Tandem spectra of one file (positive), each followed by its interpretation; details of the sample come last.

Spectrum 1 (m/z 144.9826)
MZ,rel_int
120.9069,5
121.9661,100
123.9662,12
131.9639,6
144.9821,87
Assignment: Reads as inorganic or metal-containing ion. Eluted at 13.8 min.

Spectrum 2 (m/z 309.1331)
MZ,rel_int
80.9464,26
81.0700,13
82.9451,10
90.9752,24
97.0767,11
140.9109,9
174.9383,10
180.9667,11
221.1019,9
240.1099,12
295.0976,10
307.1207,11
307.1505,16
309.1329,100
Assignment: Small ions: 97.0767 C5H9N2+, 81.0700 C6H9+. Eluted at 13.9 min.

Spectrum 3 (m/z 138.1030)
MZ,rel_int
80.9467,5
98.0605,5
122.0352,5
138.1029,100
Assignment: Tentative composition C7H12N3+. A better scan would help confirm this. Eluted at 13.9 min.

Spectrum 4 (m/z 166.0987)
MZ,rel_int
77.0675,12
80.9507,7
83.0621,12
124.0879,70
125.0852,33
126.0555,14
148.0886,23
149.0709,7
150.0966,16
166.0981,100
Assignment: Tentative composition C8H12N3O+. A better scan would help confirm this. Eluted at 14.0 min.

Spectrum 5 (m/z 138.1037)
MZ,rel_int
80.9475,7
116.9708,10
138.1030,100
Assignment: Ion formula C7H12N3+; adduct and structure open. A better scan would help confirm this. Eluted at 14.0 min.

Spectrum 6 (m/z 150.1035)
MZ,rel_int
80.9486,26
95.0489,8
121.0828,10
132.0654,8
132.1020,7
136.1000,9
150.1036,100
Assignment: Tentative composition C8H12N3+. A better scan would help confirm this. Eluted at 14.0 min.

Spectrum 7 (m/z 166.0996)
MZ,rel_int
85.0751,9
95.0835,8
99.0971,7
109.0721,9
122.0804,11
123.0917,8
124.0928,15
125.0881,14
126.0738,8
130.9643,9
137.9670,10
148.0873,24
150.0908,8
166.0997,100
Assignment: Not annotated. Eluted at 14.0 min.

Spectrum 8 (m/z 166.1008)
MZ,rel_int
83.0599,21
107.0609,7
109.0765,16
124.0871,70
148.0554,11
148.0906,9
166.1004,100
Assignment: Losses from the precursor: H2O to 148.0906. Eluted at 14.1 min.

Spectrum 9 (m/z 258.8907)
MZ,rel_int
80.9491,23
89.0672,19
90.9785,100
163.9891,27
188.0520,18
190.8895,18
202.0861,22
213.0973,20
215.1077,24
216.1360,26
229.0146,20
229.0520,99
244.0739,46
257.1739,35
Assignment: Probably not a sample metabolite as such: salt cluster ion, CH5O4Cl2Na3K+. A better scan would help confirm this. Eluted at 14.1 min.

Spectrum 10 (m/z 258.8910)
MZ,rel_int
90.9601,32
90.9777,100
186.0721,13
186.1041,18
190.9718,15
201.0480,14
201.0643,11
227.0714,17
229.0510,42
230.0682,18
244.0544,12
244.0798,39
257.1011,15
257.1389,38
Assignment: Probably not a sample metabolite as such: salt cluster ion, CH5O4Cl2Na3K+. A better scan would help confirm this. Eluted at 14.1 min.

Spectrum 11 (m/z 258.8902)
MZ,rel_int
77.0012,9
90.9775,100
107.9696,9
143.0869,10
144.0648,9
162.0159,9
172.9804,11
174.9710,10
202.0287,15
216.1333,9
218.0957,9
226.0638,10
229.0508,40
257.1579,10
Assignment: Probably not a sample metabolite as such: salt cluster ion, CH5O4Cl2Na3K+. A better scan would help confirm this. Eluted at 14.1 min.

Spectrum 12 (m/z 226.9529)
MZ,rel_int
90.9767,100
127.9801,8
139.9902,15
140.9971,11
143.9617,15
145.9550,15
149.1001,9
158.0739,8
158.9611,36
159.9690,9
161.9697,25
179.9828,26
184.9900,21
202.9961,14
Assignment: Reads as inorganic or metal-containing ion. A better scan would help confirm this. Eluted at 14.1 min.

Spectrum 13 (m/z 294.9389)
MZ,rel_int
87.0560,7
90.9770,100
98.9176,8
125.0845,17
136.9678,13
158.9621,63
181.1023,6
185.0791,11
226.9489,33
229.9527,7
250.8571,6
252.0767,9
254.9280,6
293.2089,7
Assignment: Probably not a sample metabolite as such: salt cluster ion, C4O4F6Na3+. Eluted at 14.2 min.

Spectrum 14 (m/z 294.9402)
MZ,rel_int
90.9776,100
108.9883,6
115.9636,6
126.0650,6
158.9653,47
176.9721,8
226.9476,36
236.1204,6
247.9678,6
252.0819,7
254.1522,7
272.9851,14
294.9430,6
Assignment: Probably not a sample metabolite as such: salt cluster ion, C4O4F6Na3+. Eluted at 14.2 min.

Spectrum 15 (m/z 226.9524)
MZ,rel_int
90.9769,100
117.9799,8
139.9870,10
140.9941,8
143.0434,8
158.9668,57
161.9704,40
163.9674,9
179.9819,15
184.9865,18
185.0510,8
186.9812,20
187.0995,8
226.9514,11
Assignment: Reads as inorganic or metal-containing ion. A better scan would help confirm this. Eluted at 14.3 min.

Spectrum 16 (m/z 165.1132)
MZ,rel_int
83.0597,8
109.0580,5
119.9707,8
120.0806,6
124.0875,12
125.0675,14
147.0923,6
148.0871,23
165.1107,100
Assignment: Losses from the precursor: NH3 to 148.0871. Small ions: 120.0806 C8H10N+. Commonly read as 120.0806 (phenylalanine immonium), though other structures fit. Eluted at 14.3 min.

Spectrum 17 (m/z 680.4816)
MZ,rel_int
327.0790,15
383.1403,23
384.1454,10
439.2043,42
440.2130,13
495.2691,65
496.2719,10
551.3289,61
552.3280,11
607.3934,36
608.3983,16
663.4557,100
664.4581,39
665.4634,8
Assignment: [M+NH4]+ of C42H63O4P, probably Tris(2,4-di-tert-butylphenyl)phosphate, CC(C)(C)c1ccc(OP(=O)(Oc2ccc(C(C)(C)C)cc2C(C)(C)C)Oc2ccc(C(C)(C)C)cc2C(C)(C)C)c(C(C)(C)C)c1. Class: Organic phosphoric acids and derivatives. Eluted at 14.3 min.
Candidates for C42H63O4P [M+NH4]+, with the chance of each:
- Tris(2,4-di-tert-butylphenyl)phosphate, CC(C)(C)c1ccc(OP(=O)(Oc2ccc(C(C)(C)C)cc2C(C)(C)C)Oc2ccc(C(C)(C)C)cc2C(C)(C)C)c(C(C)(C)C)c1 0.77
- something else 0.23
Peaks:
- 383.1403: C22H24O4P+
- 439.2043: C26H32O4P+
- 495.2691: C30H40O4P+
- 551.3289: C34H48O4P+
- 552.3280: C33H47NO4P+
- 607.3934: C38H56O4P+
- 663.4557: C42H64O4P+

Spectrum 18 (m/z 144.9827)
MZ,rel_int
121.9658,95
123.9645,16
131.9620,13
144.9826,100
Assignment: Reads as inorganic or metal-containing ion. Eluted at 14.3 min.

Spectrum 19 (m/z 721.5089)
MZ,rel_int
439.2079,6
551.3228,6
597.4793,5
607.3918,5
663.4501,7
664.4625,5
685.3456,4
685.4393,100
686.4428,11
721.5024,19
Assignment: Tentative composition C44H70N2O4P+. Another ion of the same compound would help confirm this. Some main peaks are unassigned, so the spectrum may be mixed. Eluted at 14.3 min.

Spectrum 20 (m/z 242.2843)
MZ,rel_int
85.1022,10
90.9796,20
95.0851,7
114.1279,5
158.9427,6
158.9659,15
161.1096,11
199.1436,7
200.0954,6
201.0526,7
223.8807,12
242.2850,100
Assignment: Tentative composition C16H36N+. Eluted at 14.3 min.

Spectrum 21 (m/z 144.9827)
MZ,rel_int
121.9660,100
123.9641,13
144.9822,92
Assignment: Reads as inorganic or metal-containing ion. A better scan would help confirm this. Eluted at 14.4 min.

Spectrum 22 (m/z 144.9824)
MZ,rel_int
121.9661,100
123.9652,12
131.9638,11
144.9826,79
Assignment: Reads as inorganic or metal-containing ion. Eluted at 14.4 min.

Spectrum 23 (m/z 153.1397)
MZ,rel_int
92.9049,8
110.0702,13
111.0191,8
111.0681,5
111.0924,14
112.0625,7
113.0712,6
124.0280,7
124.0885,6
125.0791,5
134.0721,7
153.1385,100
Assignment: Tentative composition C9H17N2+. A better scan would help confirm this. Eluted at 14.4 min.

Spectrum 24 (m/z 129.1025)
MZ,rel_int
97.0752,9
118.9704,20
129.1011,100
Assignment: Tentative composition C6H13N2O+. A better scan would help confirm this. Eluted at 14.4 min.

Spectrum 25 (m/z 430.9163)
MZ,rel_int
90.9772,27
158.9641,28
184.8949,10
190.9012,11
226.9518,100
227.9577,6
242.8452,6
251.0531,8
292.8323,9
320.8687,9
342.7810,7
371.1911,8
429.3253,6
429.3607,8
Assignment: Reads as inorganic or metal-containing ion. Eluted at 14.4 min.

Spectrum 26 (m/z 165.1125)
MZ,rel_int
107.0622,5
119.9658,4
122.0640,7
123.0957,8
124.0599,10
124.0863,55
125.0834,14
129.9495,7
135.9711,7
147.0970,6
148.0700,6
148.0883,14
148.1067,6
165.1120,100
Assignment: Tentative composition C8H13N4+. A better scan would help confirm this. Eluted at 14.4 min.

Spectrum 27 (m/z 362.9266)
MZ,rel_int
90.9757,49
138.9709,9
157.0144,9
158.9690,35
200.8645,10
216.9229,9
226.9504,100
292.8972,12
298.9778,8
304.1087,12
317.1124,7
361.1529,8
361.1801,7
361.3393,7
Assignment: Reads as inorganic or metal-containing ion. Eluted at 14.4 min.

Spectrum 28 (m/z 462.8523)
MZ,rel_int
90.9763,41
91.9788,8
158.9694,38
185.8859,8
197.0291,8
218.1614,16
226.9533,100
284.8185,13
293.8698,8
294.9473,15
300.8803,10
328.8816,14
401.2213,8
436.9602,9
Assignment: Reads as inorganic or metal-containing ion. A better scan would help confirm this. Eluted at 14.5 min.

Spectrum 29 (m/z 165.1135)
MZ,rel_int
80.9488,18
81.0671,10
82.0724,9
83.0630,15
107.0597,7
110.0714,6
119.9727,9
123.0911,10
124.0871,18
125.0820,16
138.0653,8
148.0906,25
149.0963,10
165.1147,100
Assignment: Ion formula C8H13N4+; adduct and structure open. A better scan would help confirm this. Eluted at 14.5 min.

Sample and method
Source: Citrus sinensis
MS platform: maXis 4G
Preparation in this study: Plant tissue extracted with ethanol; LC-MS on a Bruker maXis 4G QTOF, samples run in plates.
Genotype: rootstock: Swingle
Health: Survivor
Hlb disease rating: 1.5
Strain: Hamlin
Material: Budwood
Title: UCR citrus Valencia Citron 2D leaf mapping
